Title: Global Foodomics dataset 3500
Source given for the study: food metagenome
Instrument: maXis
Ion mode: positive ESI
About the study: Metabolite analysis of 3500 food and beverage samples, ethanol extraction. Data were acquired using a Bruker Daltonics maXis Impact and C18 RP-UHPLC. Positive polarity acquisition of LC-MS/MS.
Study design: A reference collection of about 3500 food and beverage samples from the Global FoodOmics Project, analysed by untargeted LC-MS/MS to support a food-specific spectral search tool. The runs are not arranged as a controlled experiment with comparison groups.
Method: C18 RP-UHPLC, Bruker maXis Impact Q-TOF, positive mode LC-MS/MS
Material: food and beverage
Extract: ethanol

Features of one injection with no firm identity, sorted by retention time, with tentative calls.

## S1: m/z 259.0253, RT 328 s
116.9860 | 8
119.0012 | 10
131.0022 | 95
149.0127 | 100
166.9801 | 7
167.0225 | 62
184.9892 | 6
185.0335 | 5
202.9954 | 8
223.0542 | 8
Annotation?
Reads as metal adduct ion. (p = 0.82)

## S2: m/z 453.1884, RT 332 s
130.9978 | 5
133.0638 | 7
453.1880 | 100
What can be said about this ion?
Composition C24H30NaO7+; not identified further. Another ion of the same compound would help confirm this.

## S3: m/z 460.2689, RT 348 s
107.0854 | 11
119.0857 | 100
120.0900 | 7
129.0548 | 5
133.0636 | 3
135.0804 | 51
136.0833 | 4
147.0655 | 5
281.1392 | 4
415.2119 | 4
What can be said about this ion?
By mass alone: 147.0655 C6H11O4+, 135.0804 C9H11O+, 119.0857 C9H11+, 107.0854 C8H11+. Formula: undetermined. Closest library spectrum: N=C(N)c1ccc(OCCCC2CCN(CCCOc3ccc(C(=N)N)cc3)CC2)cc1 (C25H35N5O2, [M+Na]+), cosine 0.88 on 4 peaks; too weak to name it.

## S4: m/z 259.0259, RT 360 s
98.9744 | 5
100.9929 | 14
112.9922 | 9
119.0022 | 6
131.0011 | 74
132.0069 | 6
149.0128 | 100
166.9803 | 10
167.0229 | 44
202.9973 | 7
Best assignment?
Reads as metal adduct ion. (p = 0.82)

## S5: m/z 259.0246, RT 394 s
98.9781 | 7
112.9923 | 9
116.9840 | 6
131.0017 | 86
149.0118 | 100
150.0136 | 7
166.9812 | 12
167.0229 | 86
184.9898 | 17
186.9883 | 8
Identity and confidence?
Reads as metal adduct ion. (p = 0.82)

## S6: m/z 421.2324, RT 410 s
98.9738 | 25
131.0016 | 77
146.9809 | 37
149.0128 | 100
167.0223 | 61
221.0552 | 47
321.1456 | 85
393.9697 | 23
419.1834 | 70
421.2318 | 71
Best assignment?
Composition C18H39NaO7P+; not identified further. A better scan would help confirm this.

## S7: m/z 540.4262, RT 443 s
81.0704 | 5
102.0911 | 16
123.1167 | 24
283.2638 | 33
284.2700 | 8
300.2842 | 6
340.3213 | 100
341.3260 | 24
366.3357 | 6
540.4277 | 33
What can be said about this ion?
Likely formula C31H57NO6 ([M+H]+, ion C31H58NO6+). Class: Fatty Acyls. (p = 0.81).
Peak formulas, by exact mass: 540.4277 = precursor | 366.3357 = C23H44NO2+ | 340.3213 = C21H42NO2+ | 283.2638 = C18H35O2+ | 123.1167 = C9H15+ | 102.0911 = C5H12NO+ | 81.0704 = C6H9+
Possible structures for C31H57NO6 [M+H]+ (probability): 23% CCCCCCCCCCCCCCCC(=O)OCCN1C(C)(C)CC(OC(=O)CCC(=O)O)CC1(C)C (in silico) | 77% not listed

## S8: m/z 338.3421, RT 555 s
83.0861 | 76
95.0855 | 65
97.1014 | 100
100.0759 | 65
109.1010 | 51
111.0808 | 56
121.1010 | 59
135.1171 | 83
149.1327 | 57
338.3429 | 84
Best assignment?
Likely formula C22H43NO ([M+H]+, ion C22H44NO+). (p = 0.96).
Peak formulas, by exact mass: 338.3429 = precursor | 149.1327 = C11H17+ | 135.1171 = C10H15+ | 121.1010 = C9H13+ | 111.0808 = C7H11O+ | 109.1010 = C8H13+ | 100.0759 = C5H10NO+ | 97.1014 = C7H13+ | 95.0855 = C7H11+ | 83.0861 = C6H11+
